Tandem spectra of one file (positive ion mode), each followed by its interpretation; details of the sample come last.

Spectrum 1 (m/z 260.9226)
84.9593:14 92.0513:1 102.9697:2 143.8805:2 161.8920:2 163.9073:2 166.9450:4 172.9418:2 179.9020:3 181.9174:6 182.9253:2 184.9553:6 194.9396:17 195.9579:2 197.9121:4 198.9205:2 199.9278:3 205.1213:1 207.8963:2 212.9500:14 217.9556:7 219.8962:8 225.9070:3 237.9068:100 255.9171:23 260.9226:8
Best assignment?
Reads as inorganic or metal-containing ion. Estimated probability 0.80. RT 15.0 min.

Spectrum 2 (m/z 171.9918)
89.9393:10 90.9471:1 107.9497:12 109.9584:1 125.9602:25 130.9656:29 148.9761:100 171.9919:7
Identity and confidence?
Reads as inorganic or metal-containing ion. Estimated probability 0.80. RT 14.9 min.

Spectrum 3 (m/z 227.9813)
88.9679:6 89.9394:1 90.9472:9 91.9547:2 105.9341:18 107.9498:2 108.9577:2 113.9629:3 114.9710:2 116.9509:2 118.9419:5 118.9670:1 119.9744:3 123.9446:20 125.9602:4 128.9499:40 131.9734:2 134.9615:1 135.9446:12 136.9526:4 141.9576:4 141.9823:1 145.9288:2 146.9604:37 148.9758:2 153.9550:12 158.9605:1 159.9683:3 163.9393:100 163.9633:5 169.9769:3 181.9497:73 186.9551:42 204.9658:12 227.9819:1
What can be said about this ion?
Reads as inorganic or metal-containing ion. Estimated probability 0.80. RT 15.0 min.

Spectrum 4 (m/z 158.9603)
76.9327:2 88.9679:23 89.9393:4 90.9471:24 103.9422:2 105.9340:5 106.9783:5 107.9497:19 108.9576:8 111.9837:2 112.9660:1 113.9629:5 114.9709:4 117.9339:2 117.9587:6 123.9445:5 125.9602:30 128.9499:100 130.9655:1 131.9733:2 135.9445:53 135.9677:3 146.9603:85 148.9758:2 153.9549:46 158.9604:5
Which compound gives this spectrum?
Reads as inorganic or metal-containing ion. Estimated probability 0.80. RT 15.0 min.

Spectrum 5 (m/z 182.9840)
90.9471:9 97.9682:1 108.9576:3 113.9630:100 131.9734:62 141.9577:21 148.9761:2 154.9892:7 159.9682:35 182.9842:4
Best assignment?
Reads as inorganic or metal-containing ion. Estimated probability 0.80. RT 14.9 min.

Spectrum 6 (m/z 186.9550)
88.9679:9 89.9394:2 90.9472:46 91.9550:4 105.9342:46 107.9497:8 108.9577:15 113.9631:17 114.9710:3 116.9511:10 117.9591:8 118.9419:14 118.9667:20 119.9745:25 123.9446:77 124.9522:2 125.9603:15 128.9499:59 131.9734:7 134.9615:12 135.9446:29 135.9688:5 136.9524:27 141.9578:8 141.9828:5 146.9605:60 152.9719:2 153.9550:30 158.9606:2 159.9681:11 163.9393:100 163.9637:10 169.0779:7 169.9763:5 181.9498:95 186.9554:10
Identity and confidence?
Reads as inorganic or metal-containing ion. Estimated probability 0.80. RT 14.9 min.

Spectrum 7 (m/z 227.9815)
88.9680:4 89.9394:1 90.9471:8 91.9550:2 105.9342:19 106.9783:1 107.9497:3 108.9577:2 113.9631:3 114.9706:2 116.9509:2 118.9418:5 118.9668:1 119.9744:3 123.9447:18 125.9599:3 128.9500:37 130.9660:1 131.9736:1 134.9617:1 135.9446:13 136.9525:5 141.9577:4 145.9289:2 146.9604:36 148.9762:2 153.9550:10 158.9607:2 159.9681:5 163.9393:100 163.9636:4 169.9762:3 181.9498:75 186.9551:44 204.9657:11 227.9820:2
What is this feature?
Reads as inorganic or metal-containing ion. Estimated probability 0.80. RT 14.9 min.

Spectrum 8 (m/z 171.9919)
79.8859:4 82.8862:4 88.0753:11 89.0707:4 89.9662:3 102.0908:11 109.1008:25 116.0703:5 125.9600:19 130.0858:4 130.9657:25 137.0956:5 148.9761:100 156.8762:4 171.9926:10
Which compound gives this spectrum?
Reads as inorganic or metal-containing ion. This scan alone may not settle the call. Estimated probability 0.78. RT 15.0 min.

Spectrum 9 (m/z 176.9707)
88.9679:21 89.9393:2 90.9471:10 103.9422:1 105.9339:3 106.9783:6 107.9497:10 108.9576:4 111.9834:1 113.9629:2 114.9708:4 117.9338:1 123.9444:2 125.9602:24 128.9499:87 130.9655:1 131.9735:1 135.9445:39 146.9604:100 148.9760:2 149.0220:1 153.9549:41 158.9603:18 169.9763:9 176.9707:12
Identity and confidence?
Reads as inorganic or metal-containing ion. Estimated probability 0.80. RT 15.0 min.

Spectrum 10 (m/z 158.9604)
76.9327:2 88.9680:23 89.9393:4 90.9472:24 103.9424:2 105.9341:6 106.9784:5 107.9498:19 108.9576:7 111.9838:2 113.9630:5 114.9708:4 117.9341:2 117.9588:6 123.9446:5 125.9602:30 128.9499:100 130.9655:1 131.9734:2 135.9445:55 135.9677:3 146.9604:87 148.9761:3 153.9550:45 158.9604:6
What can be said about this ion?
Reads as inorganic or metal-containing ion. Estimated probability 0.80. RT 14.9 min.

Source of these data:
Source given for the study: environmental samples
Mass spectrometer: Q Exactive
Study design: Non-targeted metabolomics of solid-phase extracted dissolved organic matter from seawater and sea spray aerosol produced in a marine aerosol reactor tank during induced phytoplankton blooms. Samples come from several bloom stages and blanks.
Preparation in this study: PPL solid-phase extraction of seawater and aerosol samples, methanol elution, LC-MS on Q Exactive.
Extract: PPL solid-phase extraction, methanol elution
Time: bloom 3
Title: IIN - MART2018 Sea Spray Aerosol
